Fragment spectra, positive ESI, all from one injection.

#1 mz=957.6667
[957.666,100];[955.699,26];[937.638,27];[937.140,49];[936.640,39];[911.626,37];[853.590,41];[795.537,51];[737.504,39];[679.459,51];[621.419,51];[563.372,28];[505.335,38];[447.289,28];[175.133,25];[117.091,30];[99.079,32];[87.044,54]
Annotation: Neutral losses: C2H6O to 911.626. Low-mass fragments fit 117.091 C6H13O2+, 87.044 C4H7O2+. RT = 592 s

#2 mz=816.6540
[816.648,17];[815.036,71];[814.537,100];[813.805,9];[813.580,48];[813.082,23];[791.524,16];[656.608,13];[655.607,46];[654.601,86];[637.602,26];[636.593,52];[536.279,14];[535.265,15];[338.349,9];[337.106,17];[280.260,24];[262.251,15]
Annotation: The ion is C46H90NO10+. This scan alone may not settle the call. RT = 593 s

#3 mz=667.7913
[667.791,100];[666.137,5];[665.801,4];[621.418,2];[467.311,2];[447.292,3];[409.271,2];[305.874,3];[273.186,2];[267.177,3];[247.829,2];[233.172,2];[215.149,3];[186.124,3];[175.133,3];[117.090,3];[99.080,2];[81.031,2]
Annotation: Likely inorganic or metal-containing ion. This scan alone may not settle the call. (p = 0.78). RT = 603 s

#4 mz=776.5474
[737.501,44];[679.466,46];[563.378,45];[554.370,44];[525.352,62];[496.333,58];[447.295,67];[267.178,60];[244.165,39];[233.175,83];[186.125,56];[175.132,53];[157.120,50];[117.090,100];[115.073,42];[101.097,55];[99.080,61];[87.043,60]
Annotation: Low-mass fragments fit 101.097 C6H13O+, 87.043 C4H7O2+. RT = 589 s

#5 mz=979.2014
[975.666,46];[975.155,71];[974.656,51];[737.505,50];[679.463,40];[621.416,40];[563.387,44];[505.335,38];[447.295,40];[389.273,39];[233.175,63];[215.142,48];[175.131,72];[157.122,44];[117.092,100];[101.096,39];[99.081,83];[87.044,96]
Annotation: Low-mass fragments fit 117.092 C6H13O2+, 99.081 C6H11O+, 87.044 C4H7O2+. RT = 602 s

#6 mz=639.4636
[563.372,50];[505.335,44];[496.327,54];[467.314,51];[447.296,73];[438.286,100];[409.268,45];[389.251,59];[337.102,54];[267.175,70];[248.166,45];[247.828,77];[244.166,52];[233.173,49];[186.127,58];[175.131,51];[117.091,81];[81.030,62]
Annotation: Low-mass fragments fit 117.091 C6H13O2+. RT = 590 s

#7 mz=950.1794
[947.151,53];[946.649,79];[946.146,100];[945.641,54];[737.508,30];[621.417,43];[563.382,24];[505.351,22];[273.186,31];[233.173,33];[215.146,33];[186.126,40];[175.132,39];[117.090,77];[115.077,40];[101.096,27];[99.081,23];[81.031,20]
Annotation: Low-mass fragments fit 101.096 C6H13O+. RT = 584 s

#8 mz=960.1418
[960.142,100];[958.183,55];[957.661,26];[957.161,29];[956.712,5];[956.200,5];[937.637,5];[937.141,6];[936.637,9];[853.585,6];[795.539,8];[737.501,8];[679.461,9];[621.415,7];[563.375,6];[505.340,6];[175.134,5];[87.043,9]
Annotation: Low-mass fragments fit 87.043 C4H7O2+. RT = 592 s

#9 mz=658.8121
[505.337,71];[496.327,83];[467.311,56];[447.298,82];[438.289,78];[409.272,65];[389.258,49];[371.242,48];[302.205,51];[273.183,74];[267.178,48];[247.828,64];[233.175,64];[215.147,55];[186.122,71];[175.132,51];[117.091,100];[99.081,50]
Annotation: Low-mass fragments fit 117.091 C6H13O2+, 99.081 C6H11O+. RT = 602 s

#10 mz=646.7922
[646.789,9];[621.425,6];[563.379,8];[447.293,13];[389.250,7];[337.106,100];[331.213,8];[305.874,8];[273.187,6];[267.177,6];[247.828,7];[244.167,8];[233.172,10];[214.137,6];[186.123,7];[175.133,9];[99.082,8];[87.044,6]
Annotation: Low-mass fragments fit 87.044 C4H7O2+. RT = 584 s

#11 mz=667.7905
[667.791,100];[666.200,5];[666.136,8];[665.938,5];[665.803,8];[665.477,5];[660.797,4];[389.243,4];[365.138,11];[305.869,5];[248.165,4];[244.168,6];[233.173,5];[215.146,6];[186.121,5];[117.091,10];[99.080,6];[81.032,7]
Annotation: Likely inorganic or metal-containing ion. This scan alone may not settle the call. (p = 0.77). RT = 595 s

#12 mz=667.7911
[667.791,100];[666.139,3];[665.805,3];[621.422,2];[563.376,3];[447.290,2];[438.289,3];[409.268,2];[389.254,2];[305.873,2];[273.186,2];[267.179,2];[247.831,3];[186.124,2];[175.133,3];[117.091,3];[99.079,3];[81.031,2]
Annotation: Likely inorganic or metal-containing ion. This scan alone may not settle the call. (p = 0.78). RT = 601 s

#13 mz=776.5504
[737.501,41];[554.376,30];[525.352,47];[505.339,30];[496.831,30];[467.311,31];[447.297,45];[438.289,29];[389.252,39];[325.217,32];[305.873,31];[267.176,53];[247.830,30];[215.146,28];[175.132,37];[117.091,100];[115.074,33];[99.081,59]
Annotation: Low-mass fragments fit 117.091 C6H13O2+, 99.081 C6H11O+. RT = 590 s

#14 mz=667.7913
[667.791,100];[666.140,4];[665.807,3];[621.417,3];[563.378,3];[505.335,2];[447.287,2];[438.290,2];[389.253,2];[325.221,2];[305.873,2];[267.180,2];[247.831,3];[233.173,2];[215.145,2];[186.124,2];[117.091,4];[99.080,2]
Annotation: Likely inorganic or metal-containing ion. This scan alone may not settle the call. (p = 0.78). RT = 602 s

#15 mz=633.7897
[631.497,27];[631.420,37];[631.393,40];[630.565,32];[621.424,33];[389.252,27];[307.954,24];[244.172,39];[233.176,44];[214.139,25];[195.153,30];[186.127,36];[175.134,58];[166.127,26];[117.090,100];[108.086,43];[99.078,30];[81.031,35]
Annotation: No confident match or formula. RT = 586 s

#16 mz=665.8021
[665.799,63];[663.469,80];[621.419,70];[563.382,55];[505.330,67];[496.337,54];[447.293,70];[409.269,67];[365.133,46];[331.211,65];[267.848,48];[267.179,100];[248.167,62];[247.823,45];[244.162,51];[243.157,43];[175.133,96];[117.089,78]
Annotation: Likely inorganic or metal-containing ion. This scan alone may not settle the call. (p = 0.75). RT = 597 s

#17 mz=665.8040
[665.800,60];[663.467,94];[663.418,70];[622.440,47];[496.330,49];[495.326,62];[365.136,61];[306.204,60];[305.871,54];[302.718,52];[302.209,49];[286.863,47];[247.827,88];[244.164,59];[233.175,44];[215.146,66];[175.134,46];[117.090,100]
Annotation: Likely inorganic or metal-containing ion. This scan alone may not settle the call. (p = 0.78). RT = 595 s

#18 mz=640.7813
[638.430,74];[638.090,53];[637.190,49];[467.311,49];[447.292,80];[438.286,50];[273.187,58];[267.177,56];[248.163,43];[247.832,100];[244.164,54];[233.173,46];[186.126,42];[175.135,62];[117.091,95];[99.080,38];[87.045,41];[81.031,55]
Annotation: Low-mass fragments fit 87.045 C4H7O2+. RT = 586 s

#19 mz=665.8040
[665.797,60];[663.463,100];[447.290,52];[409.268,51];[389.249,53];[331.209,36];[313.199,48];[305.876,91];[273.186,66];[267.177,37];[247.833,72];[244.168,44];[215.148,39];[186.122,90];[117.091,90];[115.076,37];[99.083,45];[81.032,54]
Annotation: Likely inorganic or metal-containing ion. This scan alone may not settle the call. (p = 0.78). RT = 596 s

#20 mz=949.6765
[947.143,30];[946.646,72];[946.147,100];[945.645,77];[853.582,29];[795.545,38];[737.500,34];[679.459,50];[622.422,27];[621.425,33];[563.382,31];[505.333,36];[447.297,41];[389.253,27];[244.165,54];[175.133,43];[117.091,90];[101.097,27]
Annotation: Low-mass fragments fit 117.091 C6H13O2+. RT = 586 s

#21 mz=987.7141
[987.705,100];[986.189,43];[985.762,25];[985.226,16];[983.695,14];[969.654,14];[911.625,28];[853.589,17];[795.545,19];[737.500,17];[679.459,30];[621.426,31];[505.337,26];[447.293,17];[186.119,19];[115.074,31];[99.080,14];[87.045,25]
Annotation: Low-mass fragments fit 99.080 C6H11O+, 87.045 C4H7O2+. RT = 597 s

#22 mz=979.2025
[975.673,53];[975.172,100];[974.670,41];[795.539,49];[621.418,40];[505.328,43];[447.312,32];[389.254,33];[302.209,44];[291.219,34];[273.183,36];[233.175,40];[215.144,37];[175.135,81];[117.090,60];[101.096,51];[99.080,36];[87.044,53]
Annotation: Low-mass fragments fit 101.096 C6H13O+, 87.044 C4H7O2+. RT = 601 s

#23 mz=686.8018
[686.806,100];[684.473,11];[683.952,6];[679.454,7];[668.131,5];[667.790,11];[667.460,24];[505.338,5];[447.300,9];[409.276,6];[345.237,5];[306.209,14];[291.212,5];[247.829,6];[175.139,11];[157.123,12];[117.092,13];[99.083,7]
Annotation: Low-mass fragments fit 157.123 C9H17O2+, 117.092 C6H13O2+. RT = 608 s

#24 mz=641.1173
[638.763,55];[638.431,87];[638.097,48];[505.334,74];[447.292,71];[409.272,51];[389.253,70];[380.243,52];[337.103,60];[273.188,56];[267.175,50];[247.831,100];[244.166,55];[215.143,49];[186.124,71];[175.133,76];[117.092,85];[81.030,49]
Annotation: Best ion formula, uncertain: C30H25O16+. This scan alone may not settle the call. Some main peaks are unassigned, so the spectrum may be mixed. RT = 585 s

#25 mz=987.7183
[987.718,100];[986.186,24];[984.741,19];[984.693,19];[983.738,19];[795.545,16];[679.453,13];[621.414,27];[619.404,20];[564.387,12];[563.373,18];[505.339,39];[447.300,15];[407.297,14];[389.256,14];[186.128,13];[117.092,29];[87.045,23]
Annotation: Low-mass fragments fit 87.045 C4H7O2+. RT = 596 s

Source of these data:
Species: Homo sapiens
Instrument: maXis
Material: feces
Title: Danone fermentation study
